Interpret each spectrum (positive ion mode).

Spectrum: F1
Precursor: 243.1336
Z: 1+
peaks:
  69.070: 1603  # C5H9+
  72.081: 874  # C4H10N+
  84.045: 3765  # C4H6NO+
  86.096: 5044  # C5H12N+
  114.091: 1219  # C6H12NO+
  129.066: 2406  # C5H9N2O2+
  130.050: 10000  # C5H8NO3+
  147.076: 1234  # C5H11N2O3+
  197.128: 2437  # C10H17N2O2+
  225.124: 1216  # C11H17N2O3+
Annotation: Ion C11H19N2O4+, likely [M+H]+ of C11H18N2O4; structure open. Likely class: Carboxylic acids and derivatives. Estimated probability 0.70. RT 102 s.

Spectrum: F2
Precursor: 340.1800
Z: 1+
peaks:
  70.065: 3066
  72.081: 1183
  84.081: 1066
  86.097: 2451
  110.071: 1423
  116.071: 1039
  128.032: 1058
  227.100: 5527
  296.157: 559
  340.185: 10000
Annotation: Small ions: 116.071 C5H10NO2+, 110.071 C5H8N3+, 86.097 C5H12N+, 84.081 C5H10N+, 72.081 C4H10N+, 70.065 C4H8N+. No formula scored well. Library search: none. RT 100 s.

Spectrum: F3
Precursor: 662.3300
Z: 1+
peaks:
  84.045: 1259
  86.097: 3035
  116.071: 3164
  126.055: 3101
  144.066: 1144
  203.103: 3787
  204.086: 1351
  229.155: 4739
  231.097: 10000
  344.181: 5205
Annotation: Small ions: 144.066 C6H10NO3+, 126.055 C6H8NO2+, 116.071 C5H10NO2+, 86.097 C5H12N+, 84.045 C4H6NO+. No formula scored well. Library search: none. RT 101 s.

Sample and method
Source: Homo sapiens
Acquired on: Q Exactive
Preparation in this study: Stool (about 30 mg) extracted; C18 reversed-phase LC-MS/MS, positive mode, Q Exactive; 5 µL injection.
Run details: clinical group: inflammatory bowel disease; method: C18 reversed-phase, positive mode, Q Exactive; material: feces
Title: SEED - Hyperbaric
